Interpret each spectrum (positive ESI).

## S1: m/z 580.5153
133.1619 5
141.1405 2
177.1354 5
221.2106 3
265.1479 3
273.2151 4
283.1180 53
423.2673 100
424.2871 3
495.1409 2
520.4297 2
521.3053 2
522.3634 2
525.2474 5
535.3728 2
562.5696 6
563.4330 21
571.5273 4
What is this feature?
Tentative composition C32H70NO7+. This scan alone may not settle the call. Much of the strong signal is not assigned to this ion. Elutes at 798 s.

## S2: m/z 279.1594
95.8750 1
122.1340 1
123.0803 1
125.8928 1
126.1259 1
140.0862 1
149.0236 100 [C8H5O3+ loss of C8H18O]
219.1602 1
265.7312 1
279.1584 6 [C16H23O4+ precursor]
What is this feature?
Tentatively Dibutyl phthalate, CCCCOC(=O)c1ccccc1C(=O)OCCCC or a related isomer (C16H22O4, [M+H]+). Class: Benzene and substituted derivatives. Elutes at 818 s.
Possible structures for C16H22O4 [M+H]+ (probability): Dibutyl phthalate, CCCCOC(=O)c1ccccc1C(=O)OCCCC (0.52); Diisobutyl phthalate, CC(C)COC(=O)c1ccccc1C(=O)OCC(C)C (0.07); Octyl hydrogen phthalate, CCCCCCCCOC(=O)c1ccccc1C(=O)O (0.05); none of these (0.36)

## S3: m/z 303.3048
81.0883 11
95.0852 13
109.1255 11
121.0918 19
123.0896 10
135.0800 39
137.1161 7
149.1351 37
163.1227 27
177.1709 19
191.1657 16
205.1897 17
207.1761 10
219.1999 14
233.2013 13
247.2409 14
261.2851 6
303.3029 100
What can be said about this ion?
Low-mass fragments fit 95.0852 C7H11+. Elutes at 826 s.

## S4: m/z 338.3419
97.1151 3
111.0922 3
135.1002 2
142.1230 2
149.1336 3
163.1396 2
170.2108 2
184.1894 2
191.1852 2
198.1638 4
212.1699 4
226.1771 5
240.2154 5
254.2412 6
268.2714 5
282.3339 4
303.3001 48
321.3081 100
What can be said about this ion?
Tentative composition C22H44NO+. Much of the strong signal is not assigned to this ion. Elutes at 830 s.

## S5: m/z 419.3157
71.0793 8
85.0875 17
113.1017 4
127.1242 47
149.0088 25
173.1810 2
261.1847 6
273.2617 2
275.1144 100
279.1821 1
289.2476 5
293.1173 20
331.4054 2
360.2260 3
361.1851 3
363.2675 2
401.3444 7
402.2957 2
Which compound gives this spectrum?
The ion is C26H43O4+. This scan alone may not settle the call. Much of the strong signal is not assigned to this ion. Elutes at 833 s.

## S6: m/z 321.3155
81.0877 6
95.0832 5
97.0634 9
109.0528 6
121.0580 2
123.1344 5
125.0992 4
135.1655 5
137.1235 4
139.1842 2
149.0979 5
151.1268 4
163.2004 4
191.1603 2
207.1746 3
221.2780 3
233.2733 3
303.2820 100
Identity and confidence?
The ion is C22H41O+. This scan alone may not settle the call. Much of the strong signal is not assigned to this ion. Elutes at 835 s.

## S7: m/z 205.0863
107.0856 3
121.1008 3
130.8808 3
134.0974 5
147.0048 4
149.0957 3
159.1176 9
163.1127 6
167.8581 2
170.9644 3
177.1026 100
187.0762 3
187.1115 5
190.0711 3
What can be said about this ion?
The ion is C12H13O3+. This scan alone may not settle the call. Elutes at 839 s.

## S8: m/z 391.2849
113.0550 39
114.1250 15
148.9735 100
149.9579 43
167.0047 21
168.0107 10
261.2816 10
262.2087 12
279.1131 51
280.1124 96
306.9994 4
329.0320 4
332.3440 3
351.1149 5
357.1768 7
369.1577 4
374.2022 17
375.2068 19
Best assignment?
Tentative composition C24H39O4+. This scan alone may not settle the call. Much of the strong signal is not assigned to this ion. Elutes at 841 s.

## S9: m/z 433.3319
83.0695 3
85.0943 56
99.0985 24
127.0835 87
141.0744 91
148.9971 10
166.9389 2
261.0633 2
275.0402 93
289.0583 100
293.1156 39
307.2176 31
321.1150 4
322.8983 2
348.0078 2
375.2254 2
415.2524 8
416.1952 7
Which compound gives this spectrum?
Tentative composition C27H45O4+. This scan alone may not settle the call. Much of the strong signal is not assigned to this ion. Elutes at 848 s.

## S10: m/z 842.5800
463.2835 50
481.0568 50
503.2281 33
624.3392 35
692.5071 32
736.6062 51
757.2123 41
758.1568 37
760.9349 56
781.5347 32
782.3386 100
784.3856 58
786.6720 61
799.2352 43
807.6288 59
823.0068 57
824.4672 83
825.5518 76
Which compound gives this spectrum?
Tentative composition C50H76N5O6+. Another ion of the same compound would help confirm this. Elutes at 850 s.

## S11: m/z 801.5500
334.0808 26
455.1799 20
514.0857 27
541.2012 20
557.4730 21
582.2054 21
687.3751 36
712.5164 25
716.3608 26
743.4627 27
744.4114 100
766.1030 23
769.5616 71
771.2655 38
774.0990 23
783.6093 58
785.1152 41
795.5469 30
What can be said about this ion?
Tentative composition C48H73N4O6+. This scan alone may not settle the call. Elutes at 851 s.

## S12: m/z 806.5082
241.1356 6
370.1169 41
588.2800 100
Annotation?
Tentative composition C48H69N3NaO6+. This scan alone may not settle the call. Elutes at 853 s.

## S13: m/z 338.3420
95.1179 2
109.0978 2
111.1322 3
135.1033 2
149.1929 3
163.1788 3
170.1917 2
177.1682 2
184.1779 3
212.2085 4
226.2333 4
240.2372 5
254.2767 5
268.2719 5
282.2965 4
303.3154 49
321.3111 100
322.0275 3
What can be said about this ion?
The ion is C22H44NO+. This scan alone may not settle the call. Elutes at 856 s.

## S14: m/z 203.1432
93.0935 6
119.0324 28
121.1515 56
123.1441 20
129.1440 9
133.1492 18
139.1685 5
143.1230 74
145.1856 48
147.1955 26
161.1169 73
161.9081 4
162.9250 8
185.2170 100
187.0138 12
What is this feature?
Tentative composition C14H19O+. This scan alone may not settle the call. Much of the strong signal is not assigned to this ion. Elutes at 856 s.

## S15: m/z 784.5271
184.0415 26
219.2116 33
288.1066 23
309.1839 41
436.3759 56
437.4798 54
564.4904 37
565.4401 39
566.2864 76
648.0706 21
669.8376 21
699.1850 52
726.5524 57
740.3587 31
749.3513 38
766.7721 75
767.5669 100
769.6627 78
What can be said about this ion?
Tentative composition C48H70N3O6+. Another ion of the same compound would help confirm this. Much of the strong signal is not assigned to this ion. Elutes at 859 s.

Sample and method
Sample origin: Homo sapiens
MS platform: LTQ Velos ETD
Material: cerebrospinal fluid
Method: LC-MS/MS lipidomics, positive mode
Clinical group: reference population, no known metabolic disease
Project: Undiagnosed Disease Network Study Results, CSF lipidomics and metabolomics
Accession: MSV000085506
